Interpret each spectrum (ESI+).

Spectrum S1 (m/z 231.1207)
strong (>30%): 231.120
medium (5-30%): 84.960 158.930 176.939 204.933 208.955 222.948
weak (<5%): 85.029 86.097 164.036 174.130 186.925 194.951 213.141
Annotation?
Low-mass fragments fit 86.097 C5H12N+. Observed at 75 s.

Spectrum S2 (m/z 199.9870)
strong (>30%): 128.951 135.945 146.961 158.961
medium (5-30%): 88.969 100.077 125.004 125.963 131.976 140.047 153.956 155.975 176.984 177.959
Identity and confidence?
Reads as inorganic or metal-containing ion. Estimated probability 0.80. Observed at 75 s.

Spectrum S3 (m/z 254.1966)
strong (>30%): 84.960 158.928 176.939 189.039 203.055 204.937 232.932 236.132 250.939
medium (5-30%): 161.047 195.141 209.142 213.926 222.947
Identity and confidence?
Best ion formula, uncertain: C11H28NO5+. A better scan would help confirm this. Some main peaks are unassigned, so the spectrum may be mixed. Observed at 76 s.

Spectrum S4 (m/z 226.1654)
strong (>30%): 89.060 [C4H9O2+ loss of C5H15NO3] 103.075 [C5H11O2+ loss of C4H13NO3] 133.086 [C6H13O3+ loss of C3H11NO2] 209.139 [C9H21O5+ loss of NH3]
medium (5-30%): 84.960 86.097 90.977 147.102 [C7H15O3+ loss of C2H9NO2] 162.008 163.943 181.954 182.045 210.040 210.142
Annotation?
Tentatively COCCOCCOCCOCCO (C9H20O5, [M+NH4]+). Likely class: Organooxygen compounds. Estimated probability 0.63. Observed at 78 s.
Possible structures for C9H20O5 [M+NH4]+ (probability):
  0.63 COCCOCCOCCOCCO
  0.37 something else

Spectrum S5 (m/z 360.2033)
strong (>30%): 102.092 [C5H12NO+] 360.202 [C17H30NO7+ (precursor)]
medium (5-30%): 85.029 [C4H5O2+] 123.117 [C9H15+] 140.048 155.073 [C11H9N+•] 163.041 180.029 [C8H6NO4+ loss of C9H24O3] 199.063
weak (<5%): 152.036 182.047
Which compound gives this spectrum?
Best ion formula, uncertain: C17H30NO7+. A better scan would help confirm this. Estimated probability 0.78. Observed at 80 s.

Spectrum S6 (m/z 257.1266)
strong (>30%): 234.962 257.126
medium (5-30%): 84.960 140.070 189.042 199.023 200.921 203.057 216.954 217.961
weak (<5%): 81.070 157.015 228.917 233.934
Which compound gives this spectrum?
Composition C13H18N2NaO2+; not identified further. This ion alone may not settle the call. Observed at 81 s.

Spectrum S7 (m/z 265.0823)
strong (>30%): 166.050 [C8H8NO3+ loss of C4H5NO2] 204.102 265.082 [C12H13N2O5+ (precursor)]
medium (5-30%): 100.039 [C4H6NO2+ loss of C8H7NO3] 138.055 [C7H8NO2+ loss of C5H5NO3] 147.044 [C9H7O2+ loss of C3H6N2O3] 167.054 221.093 [C11H13N2O3+ loss of CO2] 233.165
weak (<5%): 110.061 136.113
Identity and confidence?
Best ion formula, uncertain: C12H13N2O5+. Estimated probability 0.51. Observed at 82 s.

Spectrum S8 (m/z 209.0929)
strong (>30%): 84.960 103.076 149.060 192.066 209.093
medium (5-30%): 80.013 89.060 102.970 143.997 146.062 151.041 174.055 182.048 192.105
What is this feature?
Likely formula C10H12N2O3 ([M+H]+, ion C10H13N2O3+). Observed at 83 s.

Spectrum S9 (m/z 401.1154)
strong (>30%): 303.137 [C13H23N2O4S+ loss of H3PO4]
medium (5-30%): 99.057 142.088 159.059 [C6H11N2OS+] 184.099 232.932 304.140
What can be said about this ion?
Tentatively S-acetylphosphopantotheine, CC(=O)SCCNC(=O)CCNC(=O)C(O)C(C)(C)COP(=O)(O)O (C13H25N2O8PS, [M+H]+). Likely class: Carboxylic acids and derivatives. Estimated probability 0.67. Observed at 83 s.
Possible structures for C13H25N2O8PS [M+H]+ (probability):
  0.67 S-acetylphosphopantotheine, CC(=O)SCCNC(=O)CCNC(=O)C(O)C(C)(C)COP(=O)(O)O
  0.33 something else

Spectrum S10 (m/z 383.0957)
strong (>30%): 138.057 185.042 [C6H10NaO5+ loss of C9H10O5] 221.043 [C9H10NaO5+ loss of C6H10O5] 383.095 [C15H20NaO10+ (precursor)]
medium (5-30%): 157.014 166.052 186.047 223.099 258.876 292.208 323.092
Which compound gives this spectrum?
Likely formula C15H20O10 ([M+Na]+, ion C15H20NaO10+). A better scan would help confirm this. Estimated probability 0.92. Observed at 83 s.

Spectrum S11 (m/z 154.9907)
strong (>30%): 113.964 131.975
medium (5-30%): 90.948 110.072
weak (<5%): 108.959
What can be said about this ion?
Reads as inorganic or metal-containing ion. Estimated probability 0.80. Observed at 84 s.

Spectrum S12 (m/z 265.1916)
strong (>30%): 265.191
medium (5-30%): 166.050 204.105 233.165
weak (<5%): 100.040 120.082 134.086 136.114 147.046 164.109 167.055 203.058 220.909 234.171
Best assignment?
Composition C15H25N2O2+; not identified further. A better scan would help confirm this. Observed at 86 s.

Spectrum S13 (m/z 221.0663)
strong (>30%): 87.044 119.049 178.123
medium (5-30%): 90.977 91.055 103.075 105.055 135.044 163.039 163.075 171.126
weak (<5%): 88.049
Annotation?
Best ion formula, uncertain: C8H13O7+. This ion alone may not settle the call. Observed at 86 s.

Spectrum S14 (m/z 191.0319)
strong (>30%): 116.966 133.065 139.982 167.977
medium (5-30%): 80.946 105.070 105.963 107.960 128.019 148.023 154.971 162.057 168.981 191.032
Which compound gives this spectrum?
Composition C8H8NaO4+; not identified further. This ion alone may not settle the call. Some main peaks are unassigned, so the spectrum may be mixed. Observed at 86 s.

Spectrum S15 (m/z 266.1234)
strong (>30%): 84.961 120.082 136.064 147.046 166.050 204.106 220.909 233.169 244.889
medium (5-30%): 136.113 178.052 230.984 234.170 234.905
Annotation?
Not annotated. Observed at 87 s.

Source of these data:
Organism: Zea mays
Instrument: Q-Exactive
Preparation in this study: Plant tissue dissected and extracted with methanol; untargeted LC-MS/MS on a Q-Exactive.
Material: corn plant tissue
Extract: methanol
Treatment: untreated control
Title: Corn-Bacillus Interaction V
